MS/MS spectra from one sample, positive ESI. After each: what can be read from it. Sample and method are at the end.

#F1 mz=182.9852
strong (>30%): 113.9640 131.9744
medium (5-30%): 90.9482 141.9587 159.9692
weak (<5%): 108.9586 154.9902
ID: Likely inorganic or metal-containing ion. Confidence 0.80. tR 442 s.

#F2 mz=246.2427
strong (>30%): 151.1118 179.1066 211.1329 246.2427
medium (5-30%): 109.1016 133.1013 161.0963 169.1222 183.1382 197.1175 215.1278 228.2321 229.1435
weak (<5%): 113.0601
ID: C14H32NO2+; most likely C14H28O2 as [M+NH4]+. No structure assigned. Some main peaks are unassigned, so the spectrum may be mixed. tR 445 s.

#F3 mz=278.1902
strong (>30%): 91.0546 [C7H7+ (loss of C13H17N)] 105.0701 [C8H9+ (loss of C12H15N)] 117.0699 [C9H9+ (loss of C11H15N)] 233.1321 278.1898 [C20H24N+ (precursor)]
medium (5-30%): 84.0812 [C5H10N+ (loss of C15H14)] 155.0853 [C12H11+ (loss of C8H13N)] 191.0852 [C15H11+ (loss of C5H13N)] 205.1008 218.1087
weak (<5%): 129.0698 [C10H9+ (loss of C10H15N)] 178.0774 179.0853 [C14H11+ (loss of C6H13N)] 204.0931
ID: The ion is C20H24N+. Likely class: Dibenzocycloheptenes. Confidence 1.00. tR 446 s.

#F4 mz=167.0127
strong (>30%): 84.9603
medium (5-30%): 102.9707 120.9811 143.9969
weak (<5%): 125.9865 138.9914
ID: Likely inorganic or metal-containing ion. Confidence 0.80. tR 450 s.

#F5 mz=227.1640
strong (>30%): 133.1013 [C10H13+ (loss of C3H10O3)] 149.1325 [C11H17+ (loss of C2H6O3)] 163.1481 [C12H19+ (loss of CH2O2 + H2O)] 173.1326 [C13H17+ (loss of 3 H2O)] 191.1430 [C13H19O+ (loss of 2 H2O)] 209.1536 [C13H21O2+ (loss of H2O)]
medium (5-30%): 81.0705 [C6H9+ (loss of C7H14O3)] 93.0705 [C7H9+ (loss of C6H14O3)] 95.0860 [C7H11+ (loss of C6H12O3)] 97.0654 [C6H9O+ (loss of C7H14O2)] 107.0859 [C8H11+ (loss of C5H12O3)] 123.0806 [C8H11O+ (loss of C5H12O2)] 137.0962 [C9H13O+ (loss of C4H10O2)] 147.1169 [C11H15+ (loss of C2H8O3)]
ID: C13H23O3+; most likely C13H22O3 as [M+H]+. No structure assigned. Confidence 0.87. tR 454 s.
Ranked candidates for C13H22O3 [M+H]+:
- tridecane-2,7,12-trione, CC(=O)CCCCC(=O)CCCCC(C)=O, p=0.10
- not listed, p=0.90

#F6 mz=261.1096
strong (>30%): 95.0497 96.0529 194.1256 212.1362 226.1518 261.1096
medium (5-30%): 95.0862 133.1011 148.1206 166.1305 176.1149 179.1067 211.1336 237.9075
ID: Best ion formula, uncertain: C13H18NaO4+. This scan alone may not settle the call. Some main peaks are unassigned, so the spectrum may be mixed. tR 455 s.

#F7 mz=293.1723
strong (>30%): 205.1563 [C12H22NaO+ (loss of C3H4O3)] 293.1721 [C15H26NaO4+ (precursor)]
medium (5-30%): 231.1717 [C14H24NaO+ (loss of CH2O3)] 247.1681 [C14H24NaO2+ (loss of CH2O2)] 275.1619 [C15H24NaO3+ (loss of H2O)]
weak (<5%): 80.9484 84.9601 95.0860 99.9167 111.0054 [C3H4NaO3+ (loss of C12H22O)] 193.1000 228.9184 266.8189
ID: C15H26NaO4+; most likely C15H26O4 as [M+Na]+. No structure assigned. Confidence 0.84. tR 460 s.

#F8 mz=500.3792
strong (>30%): 117.0913 [C6H13O2+] 175.1330 [C9H19O3+]
medium (5-30%): 115.0757 [C6H11O2+] 233.1747 [C12H25O4+] 483.3502
weak (<5%): 80.9483 99.0810 [C6H11O+] 101.0965 172.8163 240.7978 251.1850 291.2180 334.3682 447.3496
ID: [M+NH4]+ of C24H50O9, probably PPG (8), CC(O)COC(C)COC(C)COC(C)COC(C)COC(C)COC(C)COC(C)CO. Likely class: Organooxygen compounds. Confidence 0.77. tR 465 s.
Ranked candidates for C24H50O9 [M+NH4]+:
- PPG (8), CC(O)COC(C)COC(C)COC(C)COC(C)COC(C)COC(C)COC(C)CO, p=0.77
- OCCCOCCCOCCCOCCCOCCCOCCCOCCCOCCCO, p=0.05
- CC(O)COC(C)COC(C)COC(C)COCC(C)OCC(C)OCC(C)OCC(C)O, p=0.04
- not listed, p=0.14

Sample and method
Acquired on: Q Exactive
Sample: run type: blank
Title: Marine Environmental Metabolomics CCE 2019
